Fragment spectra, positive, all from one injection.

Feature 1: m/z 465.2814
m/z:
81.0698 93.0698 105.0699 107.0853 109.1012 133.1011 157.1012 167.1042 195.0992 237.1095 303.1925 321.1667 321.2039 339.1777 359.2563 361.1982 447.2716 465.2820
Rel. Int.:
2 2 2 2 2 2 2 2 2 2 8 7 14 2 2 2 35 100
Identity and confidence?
By mass alone: 157.1012 C12H13+, 107.0853 C8H11+, 93.0698 C7H9+, 81.0698 C6H9+. RT = 9.6 min

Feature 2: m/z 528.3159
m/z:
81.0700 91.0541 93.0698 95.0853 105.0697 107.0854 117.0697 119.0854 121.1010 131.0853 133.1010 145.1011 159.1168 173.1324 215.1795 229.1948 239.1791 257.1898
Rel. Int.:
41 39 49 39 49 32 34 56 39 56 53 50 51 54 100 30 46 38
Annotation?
By mass alone: 173.1324 C13H17+, 159.1168 C12H15+, 131.0853 C10H11+, 119.0854 C9H11+, 117.0697 C9H9+, 107.0854 C8H11+, 105.0697 C8H9+, 95.0853 C7H11+, 93.0698 C7H9+, 91.0541 C7H7+, 81.0700 C6H9+. Possible markers: 91.0541 (benzyl or tropylium). RT = 9.6 min

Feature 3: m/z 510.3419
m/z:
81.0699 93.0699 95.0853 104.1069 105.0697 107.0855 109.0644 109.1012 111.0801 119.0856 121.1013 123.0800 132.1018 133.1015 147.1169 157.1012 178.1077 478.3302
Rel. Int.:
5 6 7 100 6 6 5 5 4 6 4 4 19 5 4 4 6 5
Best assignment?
By mass alone: 132.1018 C6H14NO2+, 119.0856 C9H11+, 109.1012 C8H13+, 107.0855 C8H11+, 105.0697 C8H9+, 104.1069 C5H14NO+, 95.0853 C7H11+, 93.0699 C7H9+. Possible markers: 104.1069 (choline). RT = 9.6 min

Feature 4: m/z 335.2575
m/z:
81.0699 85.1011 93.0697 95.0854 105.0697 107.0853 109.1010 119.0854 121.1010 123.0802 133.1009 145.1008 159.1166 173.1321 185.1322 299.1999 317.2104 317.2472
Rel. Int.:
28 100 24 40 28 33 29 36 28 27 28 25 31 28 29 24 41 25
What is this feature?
By mass alone: 173.1321 C13H17+, 159.1166 C12H15+, 123.0802 C8H11O+, 119.0854 C9H11+, 109.1010 C8H13+, 107.0853 C8H11+, 105.0697 C8H9+, 95.0854 C7H11+, 93.0697 C7H9+, 85.1011 C6H13+, 81.0699 C6H9+. RT = 9.7 min

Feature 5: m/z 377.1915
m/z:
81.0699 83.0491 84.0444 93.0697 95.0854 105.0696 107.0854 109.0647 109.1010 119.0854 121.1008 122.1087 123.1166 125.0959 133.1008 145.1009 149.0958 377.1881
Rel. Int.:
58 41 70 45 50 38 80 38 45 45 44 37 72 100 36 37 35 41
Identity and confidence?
By mass alone: 149.0958 C10H13O+, 125.0959 C8H13O+, 123.1166 C9H15+, 119.0854 C9H11+, 109.1010 C8H13+, 109.0647 C7H9O+, 107.0854 C8H11+, 105.0696 C8H9+, 95.0854 C7H11+, 93.0697 C7H9+, 84.0444 C4H6NO+, 83.0491 C5H7O+, 81.0699 C6H9+. Possible markers: 84.0444 (glutamate or glutamine fragment). RT = 9.7 min

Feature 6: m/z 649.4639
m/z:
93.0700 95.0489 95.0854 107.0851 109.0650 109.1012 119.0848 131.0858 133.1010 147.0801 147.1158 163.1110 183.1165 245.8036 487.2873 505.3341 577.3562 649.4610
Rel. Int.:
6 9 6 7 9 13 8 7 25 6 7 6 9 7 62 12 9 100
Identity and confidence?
By mass alone: 131.0858 C10H11+, 119.0848 C9H11+, 109.1012 C8H13+, 109.0650 C7H9O+, 107.0851 C8H11+, 95.0854 C7H11+, 95.0489 C6H7O+, 93.0700 C7H9+. RT = 9.4 min

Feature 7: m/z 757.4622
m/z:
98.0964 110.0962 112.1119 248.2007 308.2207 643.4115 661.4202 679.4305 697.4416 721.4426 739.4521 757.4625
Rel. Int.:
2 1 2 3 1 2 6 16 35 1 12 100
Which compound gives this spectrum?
By mass alone: 112.1119 C7H14N+. RT = 9.4 min

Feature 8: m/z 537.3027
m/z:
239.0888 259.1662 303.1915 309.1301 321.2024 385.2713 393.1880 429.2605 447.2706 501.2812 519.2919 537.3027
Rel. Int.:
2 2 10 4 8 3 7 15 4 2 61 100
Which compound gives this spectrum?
No annotation. RT = 9.6 min

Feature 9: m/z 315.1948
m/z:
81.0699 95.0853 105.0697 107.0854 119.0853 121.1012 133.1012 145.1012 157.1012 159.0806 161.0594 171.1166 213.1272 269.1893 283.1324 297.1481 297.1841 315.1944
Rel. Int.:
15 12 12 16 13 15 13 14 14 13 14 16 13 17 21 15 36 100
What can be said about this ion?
By mass alone: 171.1166 C13H15+, 157.1012 C12H13+, 119.0853 C9H11+, 107.0854 C8H11+, 105.0697 C8H9+, 95.0853 C7H11+, 81.0699 C6H9+. RT = 9.7 min

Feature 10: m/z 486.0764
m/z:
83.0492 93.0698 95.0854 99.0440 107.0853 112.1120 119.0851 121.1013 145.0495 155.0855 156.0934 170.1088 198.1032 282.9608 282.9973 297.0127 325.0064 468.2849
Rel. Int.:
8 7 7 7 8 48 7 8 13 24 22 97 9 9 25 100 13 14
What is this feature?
By mass alone: 155.0855 C12H11+, 145.0495 C6H9O4+, 119.0851 C9H11+, 112.1120 C7H14N+, 107.0853 C8H11+, 99.0440 C5H7O2+, 95.0854 C7H11+, 93.0698 C7H9+, 83.0492 C5H7O+. RT = 9.6 min

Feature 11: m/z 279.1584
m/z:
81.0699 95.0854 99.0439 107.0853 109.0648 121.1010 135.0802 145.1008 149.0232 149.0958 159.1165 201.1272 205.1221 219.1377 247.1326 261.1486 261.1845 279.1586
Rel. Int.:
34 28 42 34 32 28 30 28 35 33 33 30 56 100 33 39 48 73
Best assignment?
By mass alone: 159.1165 C12H15+, 149.0958 C10H13O+, 135.0802 C9H11O+, 109.0648 C7H9O+, 107.0853 C8H11+, 99.0439 C5H7O2+, 95.0854 C7H11+, 81.0699 C6H9+. RT = 9.3 min

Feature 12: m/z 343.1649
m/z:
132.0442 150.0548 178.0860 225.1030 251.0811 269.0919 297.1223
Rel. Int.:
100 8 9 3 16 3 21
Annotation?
Not annotated. RT = 9.5 min

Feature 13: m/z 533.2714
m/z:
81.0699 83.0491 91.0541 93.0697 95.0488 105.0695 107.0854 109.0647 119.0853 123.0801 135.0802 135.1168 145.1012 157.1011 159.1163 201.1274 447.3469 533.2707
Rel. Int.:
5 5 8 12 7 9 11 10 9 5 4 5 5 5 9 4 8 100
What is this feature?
By mass alone: 159.1163 C12H15+, 157.1011 C12H13+, 135.1168 C10H15+, 135.0802 C9H11O+, 123.0801 C8H11O+, 119.0853 C9H11+, 109.0647 C7H9O+, 107.0854 C8H11+, 105.0695 C8H9+, 95.0488 C6H7O+, 93.0697 C7H9+, 91.0541 C7H7+, 83.0491 C5H7O+, 81.0699 C6H9+. Possible markers: 91.0541 (benzyl or tropylium). RT = 9.7 min

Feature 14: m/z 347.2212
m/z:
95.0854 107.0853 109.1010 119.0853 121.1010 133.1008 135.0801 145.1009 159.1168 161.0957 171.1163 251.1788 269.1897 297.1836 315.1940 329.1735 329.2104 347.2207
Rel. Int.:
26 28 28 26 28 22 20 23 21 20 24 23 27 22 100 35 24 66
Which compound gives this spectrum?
By mass alone: 171.1163 C13H15+, 159.1168 C12H15+, 135.0801 C9H11O+, 119.0853 C9H11+, 109.1010 C8H13+, 107.0853 C8H11+, 95.0854 C7H11+. RT = 9.6 min

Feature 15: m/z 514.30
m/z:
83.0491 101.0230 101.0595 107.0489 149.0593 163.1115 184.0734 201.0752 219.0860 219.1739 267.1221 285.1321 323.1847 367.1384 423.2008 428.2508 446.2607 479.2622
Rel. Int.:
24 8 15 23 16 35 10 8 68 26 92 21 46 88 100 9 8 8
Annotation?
By mass alone: 163.1115 C11H15O+, 107.0489 C7H7O+, 101.0595 C5H9O2+, 101.0230 C4H5O3+, 83.0491 C5H7O+. RT = 9.5 min

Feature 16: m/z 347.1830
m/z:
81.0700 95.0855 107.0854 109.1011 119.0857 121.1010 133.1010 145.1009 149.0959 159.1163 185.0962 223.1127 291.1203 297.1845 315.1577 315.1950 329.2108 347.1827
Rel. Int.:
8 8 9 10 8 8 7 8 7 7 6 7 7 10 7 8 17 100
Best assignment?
By mass alone: 159.1163 C12H15+, 149.0959 C10H13O+, 119.0857 C9H11+, 109.1011 C8H13+, 107.0854 C8H11+, 95.0855 C7H11+, 81.0700 C6H9+. RT = 9.9 min

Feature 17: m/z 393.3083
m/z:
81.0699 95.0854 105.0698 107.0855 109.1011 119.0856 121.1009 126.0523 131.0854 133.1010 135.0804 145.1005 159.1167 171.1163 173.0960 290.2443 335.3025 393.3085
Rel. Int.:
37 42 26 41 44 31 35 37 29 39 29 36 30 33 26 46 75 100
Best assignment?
By mass alone: 171.1163 C13H15+, 159.1167 C12H15+, 135.0804 C9H11O+, 131.0854 C10H11+, 119.0856 C9H11+, 109.1011 C8H13+, 107.0855 C8H11+, 105.0698 C8H9+, 95.0854 C7H11+, 81.0699 C6H9+. RT = 9.6 min

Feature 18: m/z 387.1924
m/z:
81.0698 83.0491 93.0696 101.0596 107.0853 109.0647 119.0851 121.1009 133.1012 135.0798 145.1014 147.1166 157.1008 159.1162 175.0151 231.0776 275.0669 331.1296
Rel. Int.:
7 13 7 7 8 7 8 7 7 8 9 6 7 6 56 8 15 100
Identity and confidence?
By mass alone: 159.1162 C12H15+, 157.1008 C12H13+, 147.1166 C11H15+, 119.0851 C9H11+, 109.0647 C7H9O+, 107.0853 C8H11+, 101.0596 C5H9O2+, 93.0696 C7H9+, 83.0491 C5H7O+, 81.0698 C6H9+. RT = 9.5 min

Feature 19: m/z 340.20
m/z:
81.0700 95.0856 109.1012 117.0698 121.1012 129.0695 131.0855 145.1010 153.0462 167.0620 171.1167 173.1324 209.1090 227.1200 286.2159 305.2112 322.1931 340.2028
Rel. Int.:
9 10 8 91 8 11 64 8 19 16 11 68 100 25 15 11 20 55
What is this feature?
By mass alone: 173.1324 C13H17+, 171.1167 C13H15+, 131.0855 C10H11+, 129.0695 C10H9+, 117.0698 C9H9+, 109.1012 C8H13+, 95.0856 C7H11+, 81.0700 C6H9+. RT = 9.8 min

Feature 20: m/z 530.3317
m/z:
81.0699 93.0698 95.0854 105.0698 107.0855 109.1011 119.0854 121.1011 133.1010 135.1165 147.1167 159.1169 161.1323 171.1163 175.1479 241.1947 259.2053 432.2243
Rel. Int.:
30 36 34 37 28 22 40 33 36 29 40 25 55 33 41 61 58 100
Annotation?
By mass alone: 171.1163 C13H15+, 161.1323 C12H17+, 159.1169 C12H15+, 147.1167 C11H15+, 135.1165 C10H15+, 119.0854 C9H11+, 109.1011 C8H13+, 107.0855 C8H11+, 105.0698 C8H9+, 95.0854 C7H11+, 93.0698 C7H9+, 81.0699 C6H9+. RT = 9.8 min

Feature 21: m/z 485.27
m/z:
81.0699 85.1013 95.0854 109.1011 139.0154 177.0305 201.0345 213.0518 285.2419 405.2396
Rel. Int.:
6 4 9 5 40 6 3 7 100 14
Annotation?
By mass alone: 109.1011 C8H13+, 95.0854 C7H11+, 81.0699 C6H9+. RT = 9.7 min

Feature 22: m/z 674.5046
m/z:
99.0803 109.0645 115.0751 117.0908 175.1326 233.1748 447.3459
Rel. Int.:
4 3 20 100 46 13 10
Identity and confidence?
By mass alone: 117.0908 C6H13O2+, 115.0751 C6H11O2+. RT = 9.5 min

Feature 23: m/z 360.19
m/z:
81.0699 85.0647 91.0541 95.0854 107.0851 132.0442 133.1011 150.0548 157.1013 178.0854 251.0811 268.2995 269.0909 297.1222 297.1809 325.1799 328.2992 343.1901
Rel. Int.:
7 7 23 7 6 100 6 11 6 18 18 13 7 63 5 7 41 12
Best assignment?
By mass alone: 157.1013 C12H13+, 107.0851 C8H11+, 95.0854 C7H11+, 91.0541 C7H7+, 85.0647 C5H9O+, 81.0699 C6H9+. Possible markers: 91.0541 (benzyl or tropylium). RT = 9.5 min

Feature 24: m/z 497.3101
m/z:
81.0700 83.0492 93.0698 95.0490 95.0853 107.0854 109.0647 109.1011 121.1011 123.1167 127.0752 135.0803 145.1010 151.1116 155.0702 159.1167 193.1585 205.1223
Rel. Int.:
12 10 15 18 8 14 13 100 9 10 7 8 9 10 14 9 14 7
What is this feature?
By mass alone: 159.1167 C12H15+, 155.0702 C8H11O3+, 151.1116 C10H15O+, 135.0803 C9H11O+, 127.0752 C7H11O2+, 123.1167 C9H15+, 109.1011 C8H13+, 109.0647 C7H9O+, 107.0854 C8H11+, 95.0853 C7H11+, 95.0490 C6H7O+, 93.0698 C7H9+, 83.0492 C5H7O+, 81.0700 C6H9+. RT = 9.6 min

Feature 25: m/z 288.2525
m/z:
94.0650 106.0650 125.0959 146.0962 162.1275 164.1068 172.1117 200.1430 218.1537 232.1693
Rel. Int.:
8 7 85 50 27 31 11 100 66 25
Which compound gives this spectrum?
No confident match or formula. RT = 9.7 min
